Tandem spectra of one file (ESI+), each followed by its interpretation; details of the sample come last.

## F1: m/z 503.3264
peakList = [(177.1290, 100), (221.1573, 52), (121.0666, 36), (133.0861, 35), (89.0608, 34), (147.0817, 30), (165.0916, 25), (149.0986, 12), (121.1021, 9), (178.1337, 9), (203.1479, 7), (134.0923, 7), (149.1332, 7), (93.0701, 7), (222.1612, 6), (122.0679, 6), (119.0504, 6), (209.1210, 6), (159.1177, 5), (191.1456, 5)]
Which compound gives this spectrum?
Low-mass fragments fit 159.1177 C12H15+, 149.1332 C11H17+, 121.1021 C9H13+, 93.0701 C7H9+, 89.0608 C4H9O2+. Possible markers: 89.0608 (polyethylene glycol unit). No formula scored well. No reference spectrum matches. tR 5.5 min.

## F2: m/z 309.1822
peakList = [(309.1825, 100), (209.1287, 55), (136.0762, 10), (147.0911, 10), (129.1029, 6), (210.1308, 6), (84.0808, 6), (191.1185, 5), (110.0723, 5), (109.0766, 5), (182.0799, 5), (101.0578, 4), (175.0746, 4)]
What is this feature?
Ion formula probably C16H25N2O4+. tR 2.7 min.
Peak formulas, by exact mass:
m/z 309.1825 C16H25N2O4+ precursor
m/z 209.1287 C11H17N2O2+ loss of C5H8O2
m/z 191.1185 C11H15N2O+ loss of C5H10O3
m/z 182.0799 C9H12NO3+ loss of C7H13NO
m/z 175.0746 C11H11O2+ loss of C5H14N2O2
m/z 147.0911 C9H11N2+ loss of C7H14O4
m/z 136.0762 C8H10NO+ loss of C8H15NO3
m/z 129.1029 C6H13N2O+ loss of C10H12O3
m/z 109.0766 C6H9N2+
m/z 84.0808 C5H10N+

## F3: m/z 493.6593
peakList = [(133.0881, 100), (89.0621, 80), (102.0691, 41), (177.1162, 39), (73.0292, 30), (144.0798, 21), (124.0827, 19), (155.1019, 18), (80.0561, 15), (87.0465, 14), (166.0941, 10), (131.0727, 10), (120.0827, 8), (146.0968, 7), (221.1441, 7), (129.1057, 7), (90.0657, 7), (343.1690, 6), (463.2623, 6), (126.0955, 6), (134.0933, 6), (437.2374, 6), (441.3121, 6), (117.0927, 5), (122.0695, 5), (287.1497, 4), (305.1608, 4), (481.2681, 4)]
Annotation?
Low-mass fragments fit 146.0968 C10H12N+, 73.0292 C3H5O2+. No formula scored well. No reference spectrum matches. tR 4.3 min.

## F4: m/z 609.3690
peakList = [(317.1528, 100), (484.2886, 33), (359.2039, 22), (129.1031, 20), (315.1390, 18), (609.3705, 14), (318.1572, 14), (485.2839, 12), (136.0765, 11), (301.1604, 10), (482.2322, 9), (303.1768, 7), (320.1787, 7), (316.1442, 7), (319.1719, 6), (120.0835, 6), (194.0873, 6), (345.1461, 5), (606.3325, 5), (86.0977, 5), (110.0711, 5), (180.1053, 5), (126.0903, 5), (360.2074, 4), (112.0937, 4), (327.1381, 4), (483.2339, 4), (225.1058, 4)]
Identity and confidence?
Low-mass fragments fit 136.0765 C8H10NO+, 129.1031 C6H13N2O+. No formula scored well. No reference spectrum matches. tR 4.5 min.

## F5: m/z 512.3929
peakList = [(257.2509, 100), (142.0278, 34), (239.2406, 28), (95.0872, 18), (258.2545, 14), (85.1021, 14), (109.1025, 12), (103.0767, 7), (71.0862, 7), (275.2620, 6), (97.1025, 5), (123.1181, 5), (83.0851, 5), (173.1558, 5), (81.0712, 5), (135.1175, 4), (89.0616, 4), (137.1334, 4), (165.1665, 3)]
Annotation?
Low-mass fragments fit 123.1181 C9H15+, 109.1025 C8H13+, 85.1021 C6H13+, 71.0862 C5H11+. No formula scored well. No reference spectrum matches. tR 8.2 min.

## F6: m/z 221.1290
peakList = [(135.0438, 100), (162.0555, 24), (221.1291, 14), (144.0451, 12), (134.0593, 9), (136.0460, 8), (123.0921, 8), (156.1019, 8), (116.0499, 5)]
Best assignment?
Ion C12H17N2O2+, likely [M+H]+ of C12H16N2O2; structure open. tR 0.5 min.
Structure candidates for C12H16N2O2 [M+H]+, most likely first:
Methylenedioxybenzylpiperazine, c1cc2c(cc1CN1CCNCC1)OCO2, p=0.39
other, p=0.61
Peak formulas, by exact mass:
m/z 221.1291 C12H17N2O2+ precursor
m/z 162.0555 C9H8NO2+ loss of C3H9N
m/z 156.1019 C8H14NO2+ loss of C4H3N
m/z 144.0451 C9H6NO+ loss of C3H11NO
m/z 135.0438 C8H7O2+ loss of C4H10N2
m/z 134.0593 C8H8NO+ loss of C4H9NO
m/z 123.0921 C7H11N2+ loss of C5H6O2
m/z 116.0499 C8H6N+ loss of C4H11NO2

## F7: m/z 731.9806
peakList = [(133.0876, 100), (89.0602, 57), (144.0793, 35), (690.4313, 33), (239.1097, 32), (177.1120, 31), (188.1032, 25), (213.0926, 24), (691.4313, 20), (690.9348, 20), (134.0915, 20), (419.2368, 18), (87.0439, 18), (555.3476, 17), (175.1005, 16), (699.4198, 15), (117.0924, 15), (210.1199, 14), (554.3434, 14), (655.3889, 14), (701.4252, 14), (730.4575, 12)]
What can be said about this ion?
Low-mass fragments fit 89.0602 C4H9O2+, 87.0439 C4H7O2+. Possible markers: 89.0602 (polyethylene glycol unit). No formula scored well. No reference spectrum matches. tR 7.9 min.

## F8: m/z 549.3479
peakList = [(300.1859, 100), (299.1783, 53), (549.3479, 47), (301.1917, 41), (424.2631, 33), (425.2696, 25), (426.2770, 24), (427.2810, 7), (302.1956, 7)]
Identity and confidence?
Ion C32H45N4O4+, likely [M+H]+ of C32H44N4O4; structure open. This scan alone may not settle the call. tR 4.6 min.
Peak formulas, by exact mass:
m/z 549.3479 C32H45N4O4+ precursor
m/z 425.2696 C27H37O4+ loss of C5H8N4
m/z 424.2631 C30H34NO+ loss of C2H11N3O3
m/z 299.1783 C23H23+

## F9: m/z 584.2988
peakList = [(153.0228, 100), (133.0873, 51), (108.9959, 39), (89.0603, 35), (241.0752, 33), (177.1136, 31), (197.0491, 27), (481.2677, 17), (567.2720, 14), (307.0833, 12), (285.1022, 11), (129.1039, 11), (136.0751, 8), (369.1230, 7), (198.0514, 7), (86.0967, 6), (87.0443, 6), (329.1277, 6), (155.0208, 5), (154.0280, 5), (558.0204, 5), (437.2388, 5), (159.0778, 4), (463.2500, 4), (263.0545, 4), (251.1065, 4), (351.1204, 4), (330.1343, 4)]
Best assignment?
Precursor loses NH3 to 567.2720. Low-mass fragments fit 89.0603 C4H9O2+, 87.0443 C4H7O2+, 86.0967 C5H12N+. Possible markers: 89.0603 (polyethylene glycol unit). No formula scored well. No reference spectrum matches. tR 3.0 min.

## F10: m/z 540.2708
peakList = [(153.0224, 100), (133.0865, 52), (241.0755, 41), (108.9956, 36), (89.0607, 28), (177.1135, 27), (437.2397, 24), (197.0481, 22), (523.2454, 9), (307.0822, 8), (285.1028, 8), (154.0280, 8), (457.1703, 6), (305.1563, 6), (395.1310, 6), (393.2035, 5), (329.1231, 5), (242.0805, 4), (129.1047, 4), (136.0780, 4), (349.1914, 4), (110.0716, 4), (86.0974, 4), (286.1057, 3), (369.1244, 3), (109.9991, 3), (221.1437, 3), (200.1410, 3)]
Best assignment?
Ion formula probably C26H42N3O7S+. This spectrum alone may not be enough to confirm it. tR 2.8 min.
Peak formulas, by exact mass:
m/z 523.2454 C26H39N2O7S+ loss of NH3
m/z 305.1563 C18H25O2S+
m/z 197.0481 C6H13O5S+
m/z 153.0224 C4H9O4S+
m/z 136.0780 C5H14NOS+
m/z 108.9956 C2H5O3S+

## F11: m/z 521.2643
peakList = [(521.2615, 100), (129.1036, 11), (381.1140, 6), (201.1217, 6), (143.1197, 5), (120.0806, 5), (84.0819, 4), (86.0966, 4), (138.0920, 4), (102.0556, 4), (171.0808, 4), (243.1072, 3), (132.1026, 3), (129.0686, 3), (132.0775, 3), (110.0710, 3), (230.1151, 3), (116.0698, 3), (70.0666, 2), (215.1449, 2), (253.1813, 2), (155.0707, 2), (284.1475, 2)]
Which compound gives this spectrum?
Low-mass fragments fit 138.0920 C8H12NO+, 132.1026 C6H14NO2+, 120.0806 C8H10N+, 116.0698 C5H10NO2+, 102.0556 C4H8NO2+, 86.0966 C5H12N+, 84.0819 C5H10N+. Possible markers: 120.0806 (phenylalanine immonium), 86.0966 (leucine or isoleucine immonium), 84.0819 (lysine or pipecolate immonium). No formula scored well. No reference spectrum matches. tR 3.1 min.

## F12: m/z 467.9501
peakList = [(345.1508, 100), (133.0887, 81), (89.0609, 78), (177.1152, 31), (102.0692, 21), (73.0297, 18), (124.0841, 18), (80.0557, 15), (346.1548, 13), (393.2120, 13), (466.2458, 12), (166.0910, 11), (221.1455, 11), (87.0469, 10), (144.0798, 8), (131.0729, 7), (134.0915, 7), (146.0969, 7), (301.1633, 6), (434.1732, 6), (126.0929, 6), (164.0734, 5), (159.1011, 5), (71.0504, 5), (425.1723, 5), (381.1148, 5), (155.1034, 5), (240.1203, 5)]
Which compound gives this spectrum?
Low-mass fragments fit 146.0969 C10H12N+, 89.0609 C4H9O2+, 73.0297 C3H5O2+, 71.0504 C4H7O+. Possible markers: 89.0609 (polyethylene glycol unit). No formula scored well. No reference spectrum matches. tR 4.3 min.

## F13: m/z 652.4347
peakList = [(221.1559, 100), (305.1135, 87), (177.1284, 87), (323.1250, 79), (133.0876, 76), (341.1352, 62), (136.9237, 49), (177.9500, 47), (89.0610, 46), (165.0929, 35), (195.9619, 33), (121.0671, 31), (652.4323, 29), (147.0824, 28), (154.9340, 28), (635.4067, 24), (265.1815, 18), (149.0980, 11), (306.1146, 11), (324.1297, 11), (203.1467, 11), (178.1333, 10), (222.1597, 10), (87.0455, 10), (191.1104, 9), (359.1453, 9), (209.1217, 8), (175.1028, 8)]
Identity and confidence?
Precursor loses NH3 to 635.4067. Low-mass fragments fit 89.0610 C4H9O2+. Possible markers: 89.0610 (polyethylene glycol unit). No formula scored well. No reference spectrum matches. tR 5.6 min.

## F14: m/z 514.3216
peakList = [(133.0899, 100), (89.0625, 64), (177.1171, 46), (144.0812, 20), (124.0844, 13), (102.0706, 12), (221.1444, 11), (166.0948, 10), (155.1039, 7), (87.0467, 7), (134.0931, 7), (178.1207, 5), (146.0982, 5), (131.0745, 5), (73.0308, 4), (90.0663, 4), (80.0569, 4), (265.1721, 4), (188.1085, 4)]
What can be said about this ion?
Ion formula probably C23H48NO11+. This spectrum alone may not be enough to confirm it. Much of the strong signal is not assigned to this ion. tR 3.9 min.

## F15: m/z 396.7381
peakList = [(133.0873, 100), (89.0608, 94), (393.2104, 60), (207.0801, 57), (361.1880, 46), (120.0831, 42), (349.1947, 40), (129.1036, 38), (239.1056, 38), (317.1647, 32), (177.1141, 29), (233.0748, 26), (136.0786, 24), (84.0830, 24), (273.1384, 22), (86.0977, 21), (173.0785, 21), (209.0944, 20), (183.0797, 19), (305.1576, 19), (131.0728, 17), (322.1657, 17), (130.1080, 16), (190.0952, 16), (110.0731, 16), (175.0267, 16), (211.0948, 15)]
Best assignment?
Low-mass fragments fit 89.0608 C4H9O2+, 86.0977 C5H12N+. Possible markers: 89.0608 (polyethylene glycol unit), 86.0977 (leucine or isoleucine immonium). No formula scored well. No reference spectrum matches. tR 3.5 min.

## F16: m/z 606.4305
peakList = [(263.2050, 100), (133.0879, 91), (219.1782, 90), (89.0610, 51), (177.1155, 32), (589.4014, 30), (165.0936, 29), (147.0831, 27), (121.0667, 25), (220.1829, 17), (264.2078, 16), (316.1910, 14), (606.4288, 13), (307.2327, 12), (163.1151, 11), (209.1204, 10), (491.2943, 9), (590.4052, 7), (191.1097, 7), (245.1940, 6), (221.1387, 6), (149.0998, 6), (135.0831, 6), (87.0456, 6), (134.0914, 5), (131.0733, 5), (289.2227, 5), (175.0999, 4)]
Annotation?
Precursor loses NH3 to 589.4014. Low-mass fragments fit 89.0610 C4H9O2+. Possible markers: 89.0610 (polyethylene glycol unit). No formula scored well. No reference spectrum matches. tR 6.4 min.

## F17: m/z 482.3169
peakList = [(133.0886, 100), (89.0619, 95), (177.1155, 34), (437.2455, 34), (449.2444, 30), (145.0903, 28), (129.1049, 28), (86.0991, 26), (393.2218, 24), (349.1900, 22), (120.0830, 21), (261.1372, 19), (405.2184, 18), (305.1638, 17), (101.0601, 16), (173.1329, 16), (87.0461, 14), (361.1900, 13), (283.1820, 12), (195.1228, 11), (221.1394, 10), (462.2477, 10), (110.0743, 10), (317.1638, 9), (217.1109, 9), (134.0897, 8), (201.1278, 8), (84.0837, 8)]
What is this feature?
Low-mass fragments fit 173.1329 C13H17+. No formula scored well. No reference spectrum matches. tR 3.7 min.

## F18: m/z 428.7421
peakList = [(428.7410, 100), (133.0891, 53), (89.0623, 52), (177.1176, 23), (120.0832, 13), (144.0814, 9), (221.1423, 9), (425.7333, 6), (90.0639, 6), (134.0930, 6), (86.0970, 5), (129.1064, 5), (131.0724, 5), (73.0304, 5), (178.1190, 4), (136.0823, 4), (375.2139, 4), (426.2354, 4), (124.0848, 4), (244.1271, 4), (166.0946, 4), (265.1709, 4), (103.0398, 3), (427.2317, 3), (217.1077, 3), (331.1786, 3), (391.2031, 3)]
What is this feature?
Low-mass fragments fit 144.0814 C10H10N+, 86.0970 C5H12N+. No formula scored well. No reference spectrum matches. tR 3.8 min.

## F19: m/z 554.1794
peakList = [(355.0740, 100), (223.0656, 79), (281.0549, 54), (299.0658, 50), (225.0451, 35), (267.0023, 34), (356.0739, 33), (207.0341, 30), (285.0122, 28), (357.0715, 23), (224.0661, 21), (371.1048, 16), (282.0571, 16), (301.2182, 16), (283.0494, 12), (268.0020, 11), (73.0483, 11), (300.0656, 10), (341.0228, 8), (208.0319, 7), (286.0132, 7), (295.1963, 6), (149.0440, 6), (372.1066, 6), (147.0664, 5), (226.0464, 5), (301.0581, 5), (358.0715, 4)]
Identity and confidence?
Reads as siloxane background ion. This scan alone may not settle the call. tR 8.2 min.

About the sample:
Source: Homo sapiens
Mass spectrometer: maXis
Preparation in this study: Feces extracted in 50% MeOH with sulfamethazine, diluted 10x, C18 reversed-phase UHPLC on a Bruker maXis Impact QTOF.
Sample: material: feces; extract: 50% methanol; treatment: with buffer; clinical group: HIV infection with opioid and methamphetamine addiction; method: C18 RP-UHPLC, Bruker maXis Impact
Data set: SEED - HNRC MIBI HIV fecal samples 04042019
